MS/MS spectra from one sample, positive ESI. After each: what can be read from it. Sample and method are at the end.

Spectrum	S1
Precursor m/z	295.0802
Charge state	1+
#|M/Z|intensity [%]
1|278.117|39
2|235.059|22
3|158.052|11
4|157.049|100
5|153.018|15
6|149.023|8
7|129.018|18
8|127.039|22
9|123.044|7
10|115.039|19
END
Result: Tentative composition C14H15O7+. (p = 0.59). It comes off at 7.3 min.
Peaks:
115.039 = C5H7O3+
123.044 = C7H7O2+
127.039 = C6H7O3+
129.018 = C5H5O4+
149.023 = C8H5O3+
153.018 = C7H5O4+
157.049 = C7H9O4+
235.059 = C12H11O5+

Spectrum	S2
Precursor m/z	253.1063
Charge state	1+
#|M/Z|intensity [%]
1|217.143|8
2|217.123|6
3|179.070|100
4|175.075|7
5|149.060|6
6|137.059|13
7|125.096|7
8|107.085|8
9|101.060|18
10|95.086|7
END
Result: Likely formula C13H16O5 ([M+H]+, ion C13H17O5+). (p = 0.89). It comes off at 7.4 min.
Peaks:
95.086 = C7H11+
101.060 = C5H9O2+
107.085 = C8H11+
125.096 = C8H13O+
137.059 = C8H9O2+
149.060 = C9H9O2+
175.075 = C11H11O2+
179.070 = C10H11O3+

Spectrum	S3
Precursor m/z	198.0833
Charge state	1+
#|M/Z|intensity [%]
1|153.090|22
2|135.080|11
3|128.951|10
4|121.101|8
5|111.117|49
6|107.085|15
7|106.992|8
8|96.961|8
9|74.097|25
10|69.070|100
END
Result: By mass alone: 121.101 C9H13+. It comes off at 7.4 min.

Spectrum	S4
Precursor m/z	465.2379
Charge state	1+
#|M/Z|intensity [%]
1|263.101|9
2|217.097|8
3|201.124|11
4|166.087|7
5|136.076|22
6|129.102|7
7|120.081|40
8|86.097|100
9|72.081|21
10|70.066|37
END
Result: Ranked ion formulas (unconfirmed): C27H33N2O5+ (76% of fragment height). By mass alone: 136.076 C8H10NO+, 129.102 C6H13N2O+, 120.081 C8H10N+, 86.097 C5H12N+, 72.081 C4H10N+, 70.066 C4H8N+. It comes off at 7.2 min.

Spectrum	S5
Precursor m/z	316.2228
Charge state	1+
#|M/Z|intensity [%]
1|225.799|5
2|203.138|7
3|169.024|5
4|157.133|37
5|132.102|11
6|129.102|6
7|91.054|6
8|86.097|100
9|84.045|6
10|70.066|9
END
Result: Tentatively Ala-Leu-Ile, CCC(C)C(NC(=O)C(CC(C)C)NC(=O)C(C)N)C(=O)O or a related isomer (C15H29N3O4, [M+H]+). (p = 0.51). It comes off at 7.0 min.
Peaks:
70.066 = C4H8N+
84.045 = C4H6NO+
86.097 = C5H12N+
91.054 = C7H7+
129.102 = C6H13N2O+
132.102 = C6H14NO2+
157.133 = C8H17N2O+
203.138 = C9H19N2O3+

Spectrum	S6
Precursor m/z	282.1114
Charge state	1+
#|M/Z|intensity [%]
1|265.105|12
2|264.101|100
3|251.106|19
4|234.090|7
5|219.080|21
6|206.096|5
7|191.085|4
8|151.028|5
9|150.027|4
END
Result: [M+H]+ of C17H15NO3; best candidate, uncertain: Noroliveroline, OC1c2ccccc2-c2c3c(cc4c2C1NCC4)OCO3. (p = 0.69). It comes off at 7.4 min.
Candidates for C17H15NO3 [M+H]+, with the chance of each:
Noroliveroline, OC1c2ccccc2-c2c3c(cc4c2C1NCC4)OCO3: 0.69
other: 0.31
Peaks:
206.096 = C15H12N+
219.080 = C16H11O+
234.090 = C16H12NO+
264.101 = C17H14NO2+

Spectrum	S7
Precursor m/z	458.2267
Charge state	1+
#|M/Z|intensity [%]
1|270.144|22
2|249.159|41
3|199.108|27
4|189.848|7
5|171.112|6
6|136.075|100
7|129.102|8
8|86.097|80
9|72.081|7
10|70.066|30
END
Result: Tentatively Tyr-Tyr-Leu, CC(C)CC(NC(=O)C(Cc1ccc(O)cc1)NC(=O)C(N)Cc1ccc(O)cc1)C(=O)O or a related isomer (C24H31N3O6, [M+H]+). (p = 0.51). It comes off at 7.1 min.
Peaks:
70.066 = C4H8N+
72.081 = C4H10N+
86.097 = C5H12N+
129.102 = C6H13N2O+
136.075 = C8H10NO+
171.112 = C8H15N2O2+
199.108 = C9H15N2O3+
249.159 = C14H21N2O2+
270.144 = C12H20N3O4+

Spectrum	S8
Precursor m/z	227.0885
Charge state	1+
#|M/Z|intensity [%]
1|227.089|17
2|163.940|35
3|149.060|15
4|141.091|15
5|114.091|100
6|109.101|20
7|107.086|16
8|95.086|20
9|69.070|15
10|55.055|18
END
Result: Tentative composition C9H16NaO5+. This spectrum alone may not be enough to confirm it. It comes off at 7.0 min.

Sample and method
Listed for the study as a whole: Bacteria, Fungi
Mass spectrometer: Q Exactive Plus
Study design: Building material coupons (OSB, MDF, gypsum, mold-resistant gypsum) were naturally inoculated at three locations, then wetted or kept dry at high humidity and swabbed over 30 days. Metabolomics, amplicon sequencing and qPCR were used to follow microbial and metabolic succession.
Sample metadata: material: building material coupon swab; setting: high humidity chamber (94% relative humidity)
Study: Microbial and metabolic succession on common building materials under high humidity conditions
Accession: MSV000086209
